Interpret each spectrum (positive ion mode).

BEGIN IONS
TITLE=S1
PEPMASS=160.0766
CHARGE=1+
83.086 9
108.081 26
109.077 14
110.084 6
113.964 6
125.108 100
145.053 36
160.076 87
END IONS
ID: Fragments with one fitting formula: 125.108 C7H13N2+, 83.086 C6H11+. Formula: undetermined. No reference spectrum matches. Retention time: 6.7 min.

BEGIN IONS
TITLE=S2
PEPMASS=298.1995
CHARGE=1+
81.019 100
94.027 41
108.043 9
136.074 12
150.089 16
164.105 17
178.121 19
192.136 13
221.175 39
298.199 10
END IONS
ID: Ranked ion formulas (unconfirmed): C14H29NNaO4+ 0.25. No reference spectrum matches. Retention time: 6.8 min.

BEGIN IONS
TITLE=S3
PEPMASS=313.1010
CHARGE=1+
214.032 100 C12H8NOS+ loss of C5H9NO
215.040 4
231.035 29 C12H9NO2S+•
232.042 6
248.901 6
277.216 5
295.228 10
313.101 13 precursor
END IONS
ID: Best ion formula, uncertain: C17H17N2O2S+. Estimated probability 0.69. Retention time: 6.8 min.

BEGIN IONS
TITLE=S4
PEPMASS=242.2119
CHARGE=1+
81.071 14 C6H9+ loss of C8H19NO2
93.071 8 C7H9+ loss of C7H19NO2
95.086 24 C7H11+ loss of C7H17NO2
109.102 10 C8H13+ loss of C6H15NO2
147.117 9 C11H15+ loss of C3H13NO2
159.970 6
175.149 14 C13H19+ loss of CH9NO2
210.186 29 C13H24NO+ loss of CH4O
225.185 11 C14H25O2+ loss of NH3
242.212 100 precursor
END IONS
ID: Tentatively methyl (Z)-13-aminotridec-8-enoate, COC(=O)CCCCCCC=CCCCCN or a related isomer (C14H27NO2, [M+H]+). Estimated probability 0.58. Retention time: 6.8 min.
Chance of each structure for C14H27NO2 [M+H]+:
  58% methyl (Z)-13-aminotridec-8-enoate, COC(=O)CCCCCCC=CCCCCN
  5% methyl (1R,2S)-2-aminocyclododecane-1-carboxylate, COC(=O)C1CCCCCCCCCCC1N
  37% not listed

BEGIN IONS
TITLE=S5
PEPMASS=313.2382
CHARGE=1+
85.102 66 C6H13+
95.086 30 C7H11+
113.097 80 C7H13O+
121.102 29 C9H13+ loss of C9H20O4
165.128 22 C11H17O+ loss of C7H16O3
214.033 100
231.035 23
248.901 35
277.217 48 C18H29O2+ loss of 2 H2O
295.227 74 C18H31O3+ loss of H2O
END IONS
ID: Composition C18H33O4+; not identified further. Estimated probability 0.96. Retention time: 6.9 min.
Chance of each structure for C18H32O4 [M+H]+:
  18% 10,12-dioxooctadecanoic acid, CCCCCCC(=O)CC(=O)CCCCCCCCC(=O)O
  82% not listed

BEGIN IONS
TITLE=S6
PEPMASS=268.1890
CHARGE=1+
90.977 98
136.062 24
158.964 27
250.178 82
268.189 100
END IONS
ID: Mass differences fit H2O to 250.178. Fragments with one fitting formula: 136.062 C5H6N5+. Commonly read as 136.062 (protonated adenine), though other structures fit. Formula: undetermined. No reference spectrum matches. Retention time: 6.9 min.

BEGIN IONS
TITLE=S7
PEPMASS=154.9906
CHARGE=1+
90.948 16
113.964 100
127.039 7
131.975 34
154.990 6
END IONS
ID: Reads as iron adduct ion (FeC4H7N2O+). Estimated probability 0.92. Retention time: 7.0 min.

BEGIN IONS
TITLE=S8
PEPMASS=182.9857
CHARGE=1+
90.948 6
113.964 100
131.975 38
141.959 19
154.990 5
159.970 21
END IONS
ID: Reads as inorganic or metal-containing ion. Estimated probability 0.80. Retention time: 7.1 min.

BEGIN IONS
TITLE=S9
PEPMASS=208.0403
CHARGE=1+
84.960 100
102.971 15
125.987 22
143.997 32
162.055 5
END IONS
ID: Reads as calcium adduct ion (CaC7H10N3O2+). Estimated probability 0.80. Retention time: 7.1 min.

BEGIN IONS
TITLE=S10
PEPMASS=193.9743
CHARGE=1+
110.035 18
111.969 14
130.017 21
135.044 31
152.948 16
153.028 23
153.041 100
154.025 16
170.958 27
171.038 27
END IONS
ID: Reads as inorganic or metal-containing ion. This scan alone may not settle the call. Estimated probability 0.78. Retention time: 7.2 min.

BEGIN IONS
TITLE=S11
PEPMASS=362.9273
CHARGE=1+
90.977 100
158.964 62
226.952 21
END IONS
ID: Reads as salt cluster ion (C5H5O10Na6+). Estimated probability 0.94. Retention time: 7.2 min.

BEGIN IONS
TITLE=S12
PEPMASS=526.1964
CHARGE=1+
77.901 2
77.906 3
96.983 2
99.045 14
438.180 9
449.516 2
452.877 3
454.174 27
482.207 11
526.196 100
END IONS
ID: Mass differences fit CO2 to 482.207. Fragments with one fitting formula: 99.045 C5H7O2+. Ranked ion formulas (unconfirmed): C23H33N3O9P+ 0.19. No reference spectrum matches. Retention time: 7.5 min.

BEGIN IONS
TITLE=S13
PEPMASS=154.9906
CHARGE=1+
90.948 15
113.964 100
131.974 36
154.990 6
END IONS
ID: Reads as inorganic or metal-containing ion. Estimated probability 0.80. Retention time: 7.7 min.

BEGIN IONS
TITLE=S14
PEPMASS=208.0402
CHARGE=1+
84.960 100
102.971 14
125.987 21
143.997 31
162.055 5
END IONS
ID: Reads as calcium adduct ion (CaC7H10N3O2+). Estimated probability 0.80. Retention time: 7.7 min.

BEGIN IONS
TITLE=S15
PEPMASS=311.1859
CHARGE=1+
111.044 4 C6H7O2+
153.055 9 C8H9O3+ loss of C9H18O2
191.107 6 C12H15O2+ loss of C5H12O3
209.118 100 C12H17O3+ loss of C5H10O2
237.112 83 C13H17O4+ loss of C4H10O
255.123 15 C13H19O5+ loss of C4H8
293.175 6
311.185 8 precursor
END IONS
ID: C17H27O5+; most likely C17H26O5 as [M+H]+. No structure assigned. Estimated probability 0.83. Retention time: 7.7 min.

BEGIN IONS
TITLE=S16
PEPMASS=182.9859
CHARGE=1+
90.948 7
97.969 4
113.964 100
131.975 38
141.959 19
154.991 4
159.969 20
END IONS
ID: Reads as inorganic or metal-containing ion. Estimated probability 0.80. Retention time: 7.8 min.

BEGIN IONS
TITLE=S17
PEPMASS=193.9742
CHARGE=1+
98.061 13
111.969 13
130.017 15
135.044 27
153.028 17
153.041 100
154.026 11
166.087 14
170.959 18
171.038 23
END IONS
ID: Formula: undetermined. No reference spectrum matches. Retention time: 8.0 min.

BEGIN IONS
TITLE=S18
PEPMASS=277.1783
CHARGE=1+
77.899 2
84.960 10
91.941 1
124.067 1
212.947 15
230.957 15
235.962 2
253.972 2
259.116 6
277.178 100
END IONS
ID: Reads as inorganic or metal-containing ion. Estimated probability 0.80. Retention time: 8.2 min.

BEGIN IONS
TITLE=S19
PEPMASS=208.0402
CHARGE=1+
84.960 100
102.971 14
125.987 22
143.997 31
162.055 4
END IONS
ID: Reads as calcium adduct ion (CaC7H10N3O2+). Estimated probability 0.80. Retention time: 8.3 min.

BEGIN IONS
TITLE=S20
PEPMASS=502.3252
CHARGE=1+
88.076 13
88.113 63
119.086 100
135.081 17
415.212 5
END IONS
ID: Fragments with one fitting formula: 135.081 C9H11O+, 119.086 C9H11+, 88.113 C5H14N+, 88.076 C4H10NO+. Formula: undetermined. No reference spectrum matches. Retention time: 8.3 min.

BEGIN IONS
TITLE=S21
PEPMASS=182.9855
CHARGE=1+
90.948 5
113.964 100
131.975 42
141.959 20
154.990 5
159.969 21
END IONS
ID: Reads as inorganic or metal-containing ion. Estimated probability 0.80. Retention time: 8.3 min.

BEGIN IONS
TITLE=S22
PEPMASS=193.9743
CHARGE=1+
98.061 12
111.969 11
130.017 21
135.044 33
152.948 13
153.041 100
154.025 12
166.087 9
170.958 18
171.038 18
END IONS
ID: Formula: undetermined. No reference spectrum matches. Retention time: 8.6 min.

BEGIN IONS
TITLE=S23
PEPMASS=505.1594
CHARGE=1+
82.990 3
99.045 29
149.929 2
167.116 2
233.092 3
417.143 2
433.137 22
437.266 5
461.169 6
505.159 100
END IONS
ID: Mass differences fit CO2 to 461.169. Fragments with one fitting formula: 99.045 C5H7O2+. Ranked ion formulas (unconfirmed): C25H26N2NaO8+ 0.42; C20H30N2O11P+ 0.37; C22H30KN2O9+ 0.21. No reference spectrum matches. Retention time: 8.6 min.

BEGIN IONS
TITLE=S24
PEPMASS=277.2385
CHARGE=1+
84.960 12
85.102 23 C6H13+ loss of C9H20O4
89.060 100
107.071 6 C4H11O3+ loss of C11H22O
133.086 20
151.097 28 C6H15O4+ loss of C9H18
212.946 23
230.958 29
259.116 14
END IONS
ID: C15H33O4+; most likely C15H32O4 as [M+H]+. No structure assigned. This scan alone may not settle the call. Estimated probability 0.70. Retention time: 8.7 min.
Chance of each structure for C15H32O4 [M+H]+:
  45% 2-[2-(2-nonoxyethoxy)ethoxy]ethanol, CCCCCCCCCOCCOCCOCCO
  55% not listed

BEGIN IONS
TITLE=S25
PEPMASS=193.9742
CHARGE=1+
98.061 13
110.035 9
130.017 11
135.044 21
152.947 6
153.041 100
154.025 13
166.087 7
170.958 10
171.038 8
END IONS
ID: Formula: undetermined. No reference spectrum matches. Retention time: 9.1 min.

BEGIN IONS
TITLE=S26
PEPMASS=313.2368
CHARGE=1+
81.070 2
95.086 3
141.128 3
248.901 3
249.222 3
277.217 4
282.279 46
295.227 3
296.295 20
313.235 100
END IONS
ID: Fragments with one fitting formula: 141.128 C9H17O+, 95.086 C7H11+. Formula: undetermined. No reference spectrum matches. Retention time: 9.2 min.

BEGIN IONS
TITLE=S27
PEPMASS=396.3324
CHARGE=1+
85.102 24 C6H13+
89.060 100 C4H9O2+
133.086 52 C6H13O3+
151.097 4 C6H15O4+
177.113 10 C8H17O4+
229.216 4
239.149 29 C10H23O6+ loss of C10H23N
379.306 36 C20H43O6+ loss of NH3
END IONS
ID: Tentatively 2-[2-[2-[2-(2-decoxyethoxy)ethoxy]ethoxy]ethoxy]ethanol, CCCCCCCCCCOCCOCCOCCOCCOCCO or a related isomer (C20H42O6, [M+NH4]+). Estimated probability 0.50. Retention time: 9.2 min.
Chance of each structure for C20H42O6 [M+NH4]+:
  50% 2-[2-[2-[2-(2-decoxyethoxy)ethoxy]ethoxy]ethoxy]ethanol, CCCCCCCCCCOCCOCCOCCOCCOCCO
  6% CCCCC(C)CCCCOCCOCCOCCOCCOCCO
  5% CCCCCCC(C)CCOCCOCCOCCOCCOCCO
  4% CC(C)CCCCCCCOCCOCCOCCOCCOCCO
  4% CCCCCC(C)CCCOCCOCCOCCOCCOCCO
  31% not listed

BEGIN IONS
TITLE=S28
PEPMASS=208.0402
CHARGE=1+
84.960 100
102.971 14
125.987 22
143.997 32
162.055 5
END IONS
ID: Reads as calcium adduct ion (CaC7H10N3O2+). Estimated probability 0.80. Retention time: 9.3 min.

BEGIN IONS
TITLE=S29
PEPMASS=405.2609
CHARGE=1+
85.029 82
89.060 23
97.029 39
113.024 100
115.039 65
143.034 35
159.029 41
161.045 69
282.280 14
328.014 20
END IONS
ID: Fragments with one fitting formula: 115.039 C5H7O3+, 113.024 C5H5O3+, 97.029 C5H5O2+, 89.060 C4H9O2+, 85.029 C4H5O2+. Commonly read as 89.060 (polyethylene glycol unit), though other structures fit. Formula: undetermined. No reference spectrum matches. Retention time: 9.3 min.

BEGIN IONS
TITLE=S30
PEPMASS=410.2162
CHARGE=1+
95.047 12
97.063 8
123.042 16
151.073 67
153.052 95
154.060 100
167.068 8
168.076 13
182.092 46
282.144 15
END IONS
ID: Ranked ion formulas (unconfirmed): C19H33NNaO7+ 0.13. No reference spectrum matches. Retention time: 9.3 min.

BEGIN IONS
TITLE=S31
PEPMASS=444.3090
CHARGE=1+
83.086 21 C6H11+
98.985 8 H4O4P+
101.097 30 C6H13O+
143.011 9 C2H8O5P+
199.073 100 C6H16O5P+
242.997 4
299.162 83 C12H28O6P+ loss of C8H19NO
399.251 48 C18H40O7P+ loss of C2H7N
END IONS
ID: C20H47NO7P+; most likely C20H43O7P as [M+NH4]+. No structure assigned. Estimated probability 0.84. Retention time: 9.5 min.
Chance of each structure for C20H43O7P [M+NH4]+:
  10% CCCCCCOCCOP(=O)(OCCOCCCC)OCCOCCCC (in silico)
  90% not listed

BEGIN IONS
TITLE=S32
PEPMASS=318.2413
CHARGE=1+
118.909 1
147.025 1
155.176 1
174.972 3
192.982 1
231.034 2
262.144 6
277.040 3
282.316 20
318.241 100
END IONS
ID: Best ion formula, uncertain: C18H33NNaO2+. Another ion of the same compound would help confirm this. Retention time: 9.5 min.

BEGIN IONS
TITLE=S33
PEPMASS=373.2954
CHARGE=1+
81.071 36 C6H9+
83.086 60 C6H11+
85.102 36 C6H13+
95.086 46 C7H11+
97.102 54 C7H13+
109.102 30 C8H13+
111.117 30 C8H15+
113.097 39 C7H13O+
299.258 62 C18H35O3+ loss of C3H6O2
355.288 100
END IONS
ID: Composition C21H41O5+; not identified further. Estimated probability 1.00. Retention time: 9.5 min.

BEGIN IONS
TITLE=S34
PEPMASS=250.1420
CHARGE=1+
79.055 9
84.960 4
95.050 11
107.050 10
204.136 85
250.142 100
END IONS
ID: Mass differences fit CH2O2 to 204.136. Fragments with one fitting formula: 95.050 C6H7O+, 79.055 C6H7+. Ranked ion formulas (unconfirmed): C12H21NNaO3+ 0.19. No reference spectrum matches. Retention time: 9.5 min.

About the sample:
Source: Mus musculus
Instrument: Q Exactive
Study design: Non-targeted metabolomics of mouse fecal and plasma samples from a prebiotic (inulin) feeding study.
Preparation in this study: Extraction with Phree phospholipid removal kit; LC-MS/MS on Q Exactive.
Extract: Phree phospholipid removal kit
Treatment: inulin prebiotic
Material: plasma
Dataset: Plasma and Fecal Samples
Keywords: metabolomics, plasma
